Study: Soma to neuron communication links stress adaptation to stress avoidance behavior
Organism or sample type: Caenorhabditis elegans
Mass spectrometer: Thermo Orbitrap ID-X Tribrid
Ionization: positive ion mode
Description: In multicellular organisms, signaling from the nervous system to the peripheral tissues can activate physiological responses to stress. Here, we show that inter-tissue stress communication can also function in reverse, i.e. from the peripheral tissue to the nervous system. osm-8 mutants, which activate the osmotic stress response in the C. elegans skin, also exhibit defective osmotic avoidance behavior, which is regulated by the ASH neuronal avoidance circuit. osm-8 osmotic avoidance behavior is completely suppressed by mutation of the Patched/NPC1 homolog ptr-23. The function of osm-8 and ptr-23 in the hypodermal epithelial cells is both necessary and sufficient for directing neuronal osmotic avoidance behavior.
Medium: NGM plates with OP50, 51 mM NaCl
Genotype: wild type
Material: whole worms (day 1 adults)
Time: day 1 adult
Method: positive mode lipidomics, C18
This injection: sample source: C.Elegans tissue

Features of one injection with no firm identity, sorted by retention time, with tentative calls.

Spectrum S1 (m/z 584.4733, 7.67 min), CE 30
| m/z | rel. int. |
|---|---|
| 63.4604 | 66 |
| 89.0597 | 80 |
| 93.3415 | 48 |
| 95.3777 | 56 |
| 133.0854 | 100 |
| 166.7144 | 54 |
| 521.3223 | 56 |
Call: C30H66NO9+; most likely C30H62O9 as [M+NH4]+. No structure assigned. Much of the strong signal is not assigned to this ion.

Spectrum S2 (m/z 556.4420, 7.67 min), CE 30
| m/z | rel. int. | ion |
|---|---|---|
| 65.8916 | 56 |  |
| 89.0592 | 100 | C4H9O2+ |
| 133.0862 | 89 | C6H13O3+ |
| 327.9675 | 69 |  |
Call: C28H62NO9+; most likely C28H58O9 as [M+NH4]+. No structure assigned. Likely class: Organooxygen compounds. Confidence 0.73.
Structure candidates for C28H58O9 [M+NH4]+, most likely first: Octaethylene glycol monododecyl ether, CCCCCCCCCCCCOCCOCCOCCOCCOCCOCCOCCOCCO, p=30% | CCCCCCOCCOCCOCCOCCOCCOCCOCCOCCOCCCCCC, p=7% | CCCCCCCOCCOCCOCCOCCOCCOCCOCCOCCOCCCCC, p=6% | not listed, p=57%

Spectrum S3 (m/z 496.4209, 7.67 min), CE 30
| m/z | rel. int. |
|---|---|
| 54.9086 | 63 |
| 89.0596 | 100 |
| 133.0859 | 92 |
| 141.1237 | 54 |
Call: Best ion formula, uncertain: C26H58NO7+. Confidence 0.62.
Structure candidates for C26H54O7 [M+NH4]+, most likely first: 3,6,9,12,15,18-Hexaoxadotriacontan-1-ol, CCCCCCCCCCCCCCOCCOCCOCCOCCOCCOCCO, p=18% | not listed, p=82%

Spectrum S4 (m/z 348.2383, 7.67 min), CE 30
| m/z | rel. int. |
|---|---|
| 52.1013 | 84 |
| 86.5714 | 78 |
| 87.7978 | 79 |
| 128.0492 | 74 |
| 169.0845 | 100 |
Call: Best ion formula, uncertain: C17H34NO6+. Another ion of the same compound would help confirm this. Much of the strong signal is not assigned to this ion.

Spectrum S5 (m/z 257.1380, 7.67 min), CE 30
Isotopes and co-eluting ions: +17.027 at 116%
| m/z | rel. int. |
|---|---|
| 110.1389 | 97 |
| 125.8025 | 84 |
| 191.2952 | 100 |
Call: Best ion formula, uncertain: C13H21O5+. Another ion of the same compound would help confirm this. Much of the strong signal is not assigned to this ion.

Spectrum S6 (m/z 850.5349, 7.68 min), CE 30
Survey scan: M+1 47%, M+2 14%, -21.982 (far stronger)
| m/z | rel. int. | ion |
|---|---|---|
| 146.9816 | 44 | C2H5NaO4P+ |
| 645.4882 | 5 | C43H65O4+ |
| 667.4693 | 100 |  |
| 668.4722 | 8 |  |
| 791.4611 | 19 | C45H69NaO8P+ loss of C3H9N |
| 850.5351 | 9 | precursor |
Call: C48H78NNaO8P+; most likely C48H78NO8P as [M+Na]+. No structure assigned. Likely class: Glycerophospholipids. Confidence 0.88.

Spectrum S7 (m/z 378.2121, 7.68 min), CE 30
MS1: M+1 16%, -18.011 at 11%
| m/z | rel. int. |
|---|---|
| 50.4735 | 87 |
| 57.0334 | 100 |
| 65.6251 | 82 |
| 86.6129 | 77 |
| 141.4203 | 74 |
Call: Best ion formula, uncertain: C17H32NO8+. This scan alone may not settle the call. Much of the strong signal is not assigned to this ion.

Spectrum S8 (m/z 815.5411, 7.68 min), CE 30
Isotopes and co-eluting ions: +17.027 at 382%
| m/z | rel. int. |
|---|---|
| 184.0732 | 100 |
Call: Probably PE 42:9, C47H76NO8P, as [M+H]+. What was isolated is the M+1 isotope of that ion. Confidence 0.85.

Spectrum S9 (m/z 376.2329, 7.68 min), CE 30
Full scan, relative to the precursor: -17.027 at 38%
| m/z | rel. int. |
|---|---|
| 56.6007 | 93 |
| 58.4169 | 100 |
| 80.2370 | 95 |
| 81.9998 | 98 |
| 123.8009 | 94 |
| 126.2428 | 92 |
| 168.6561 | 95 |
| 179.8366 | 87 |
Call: Best ion formula, uncertain: C18H34NO7+. This scan alone may not settle the call. Much of the strong signal is not assigned to this ion.

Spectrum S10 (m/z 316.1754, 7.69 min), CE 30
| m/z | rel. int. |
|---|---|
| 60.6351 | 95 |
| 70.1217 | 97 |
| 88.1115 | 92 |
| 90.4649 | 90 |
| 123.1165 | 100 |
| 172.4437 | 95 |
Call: Best ion formula, uncertain: C15H26NO6+. This scan alone may not settle the call. Much of the strong signal is not assigned to this ion.

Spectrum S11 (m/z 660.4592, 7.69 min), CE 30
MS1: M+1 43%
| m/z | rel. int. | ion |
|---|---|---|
| 76.8992 | 16 |  |
| 92.0004 | 20 |  |
| 211.2047 | 17 | C14H27O+ |
| 519.4400 | 100 | C33H59O4+ |
Call: Best ion formula, uncertain: C35H67NO8P+. Likely class: Glycerophospholipids. Confidence 0.88.

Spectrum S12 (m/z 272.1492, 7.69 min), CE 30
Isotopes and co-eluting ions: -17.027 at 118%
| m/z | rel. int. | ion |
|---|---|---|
| 111.0443 | 100 | C6H7O2+ |
| 140.1506 | 64 |  |
| 167.1069 | 98 | C10H15O2+ |
| 171.1547 | 64 |  |
Call: Best ion formula, uncertain: C13H22NO5+. Confidence 0.64.

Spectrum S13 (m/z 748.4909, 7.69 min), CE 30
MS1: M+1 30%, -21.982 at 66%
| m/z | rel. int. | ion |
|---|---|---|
| 108.0527 | 22 |  |
| 146.9815 | 30 |  |
| 184.0733 | 100 | C5H15NO4P+ |
| 567.4398 | 28 | C37H59O4+ |
| 608.4801 | 59 | C36H67NO4P+ |
Call: Best ion formula, uncertain: C42H71NO8P+. Confidence 0.59.

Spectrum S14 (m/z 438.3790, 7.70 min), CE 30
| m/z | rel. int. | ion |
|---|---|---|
| 133.0862 | 100 |  |
| 232.8465 | 90 |  |
| 239.1480 | 91 | C10H23O6+ |
| 311.0410 | 81 |  |
Call: Best ion formula, uncertain: C23H52NO6+. This scan alone may not settle the call. Confidence 0.77. The spectrum may be mixed.

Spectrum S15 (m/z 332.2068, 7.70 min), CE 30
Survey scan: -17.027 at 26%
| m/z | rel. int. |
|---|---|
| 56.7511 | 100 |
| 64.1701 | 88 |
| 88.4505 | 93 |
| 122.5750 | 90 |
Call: Best ion formula, uncertain: C16H30NO6+. This scan alone may not settle the call. Much of the strong signal is not assigned to this ion.

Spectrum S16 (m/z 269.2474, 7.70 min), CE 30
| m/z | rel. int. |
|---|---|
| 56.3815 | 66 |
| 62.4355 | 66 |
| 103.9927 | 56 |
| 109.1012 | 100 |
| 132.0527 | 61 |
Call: Best ion formula, uncertain: C17H33O2+. Much of the strong signal is not assigned to this ion.

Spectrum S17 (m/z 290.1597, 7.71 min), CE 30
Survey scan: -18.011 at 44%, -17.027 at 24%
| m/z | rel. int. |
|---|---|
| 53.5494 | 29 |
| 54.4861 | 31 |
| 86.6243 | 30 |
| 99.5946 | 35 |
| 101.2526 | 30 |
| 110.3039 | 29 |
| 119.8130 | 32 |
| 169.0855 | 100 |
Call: Composition C13H24NO6+; not identified further. This scan alone may not settle the call. Much of the strong signal is not assigned to this ion.

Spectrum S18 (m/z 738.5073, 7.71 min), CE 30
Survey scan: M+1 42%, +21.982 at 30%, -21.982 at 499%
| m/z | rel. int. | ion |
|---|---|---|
| 81.0697 | 17 | C6H9+ |
| 86.0965 | 12 | C5H12N+ |
| 95.0856 | 21 | C7H11+ |
| 105.0701 | 13 | C8H9+ |
| 107.0853 | 13 | C8H11+ |
| 109.1015 | 13 | C8H13+ |
| 131.0856 | 15 | C10H11+ |
| 133.1007 | 10 | C10H13+ |
| 135.1175 | 10 | C10H15+ |
| 146.9821 | 22 |  |
| 159.1167 | 11 | C12H15+ |
| 170.0574 | 55 | C4H13NO4P+ |
| 178.0910 | 9 |  |
| 211.2053 | 14 | C14H27O+ |
| 285.2422 | 66 | C17H33O3+ |
| 555.4449 | 18 |  |
| 569.4573 | 100 |  |
| 570.4619 | 10 |  |
Call: [M+H]+ of C41H72NO8P; a weak lead is CCC=CCC=CCC=CCC=CCC=CCCCC(=O)OC(COC(=O)CCCCCCCCCCCCC)COP(=O)(O)OCCN(C)C or something close to it. Confidence 0.52.
Structure candidates for C41H72NO8P [M+H]+, most likely first: CCC=CCC=CCC=CCC=CCC=CCCCC(=O)OCC(COP(=O)(O)OCCN(C)C)OC(=O)CCCCCCCCCCCCC, p=20% | CCC=CCC=CCC=CCC=CCC=CCCCC(=O)OC(COC(=O)CCCCCCCCCCCCC)COP(=O)(O)OCCN(C)C, p=19% | not listed, p=61%

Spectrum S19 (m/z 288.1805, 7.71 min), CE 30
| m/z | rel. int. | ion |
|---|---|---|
| 56.6901 | 19 |  |
| 87.1213 | 20 |  |
| 88.0756 | 53 | C4H10NO+ |
| 106.0860 | 100 | C4H12NO2+ |
| 117.3788 | 19 |  |
| 119.5600 | 21 |  |
| 179.6341 | 21 |  |
Call: Composition C14H26NO5+; not identified further. Confidence 0.93. The spectrum may be mixed.

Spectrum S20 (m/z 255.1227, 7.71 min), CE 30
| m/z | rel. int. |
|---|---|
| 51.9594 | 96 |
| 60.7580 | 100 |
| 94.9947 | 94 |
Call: Best ion formula, uncertain: C13H19O5+. This scan alone may not settle the call. Much of the strong signal is not assigned to this ion. The spectrum may be mixed.

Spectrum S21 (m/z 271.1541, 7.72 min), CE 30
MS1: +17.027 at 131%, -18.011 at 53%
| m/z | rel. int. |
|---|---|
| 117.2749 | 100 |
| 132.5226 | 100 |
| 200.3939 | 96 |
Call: Best ion formula, uncertain: C14H23O5+. Another ion of the same compound would help confirm this. Much of the strong signal is not assigned to this ion.

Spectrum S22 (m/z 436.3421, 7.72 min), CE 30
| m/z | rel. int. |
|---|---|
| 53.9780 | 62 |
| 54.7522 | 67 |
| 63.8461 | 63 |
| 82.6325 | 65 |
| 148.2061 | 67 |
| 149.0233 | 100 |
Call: Composition C26H46NO4+; not identified further. This scan alone may not settle the call. Much of the strong signal is not assigned to this ion. The spectrum may be mixed.

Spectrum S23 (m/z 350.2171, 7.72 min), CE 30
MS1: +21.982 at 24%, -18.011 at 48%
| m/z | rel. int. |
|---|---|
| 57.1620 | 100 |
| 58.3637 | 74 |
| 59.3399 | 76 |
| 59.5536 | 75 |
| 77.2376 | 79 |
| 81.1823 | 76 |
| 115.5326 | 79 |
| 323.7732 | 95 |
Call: Best ion formula, uncertain: C16H32NO7+. Another ion of the same compound would help confirm this. Much of the strong signal is not assigned to this ion.

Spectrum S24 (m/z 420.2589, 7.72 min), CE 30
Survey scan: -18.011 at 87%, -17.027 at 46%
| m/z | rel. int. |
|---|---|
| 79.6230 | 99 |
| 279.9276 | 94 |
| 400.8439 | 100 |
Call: Best ion formula, uncertain: C20H38NO8+. This scan alone may not settle the call. Much of the strong signal is not assigned to this ion.

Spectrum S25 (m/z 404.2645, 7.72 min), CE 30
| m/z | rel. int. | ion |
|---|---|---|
| 97.0649 | 100 | C6H9O+ |
| 102.1280 | 85 | C6H16N+ |
| 148.6383 | 70 |  |
| 212.8594 | 86 |  |
Call: Best ion formula, uncertain: C20H38NO7+. This scan alone may not settle the call. Confidence 0.89. The spectrum may be mixed.
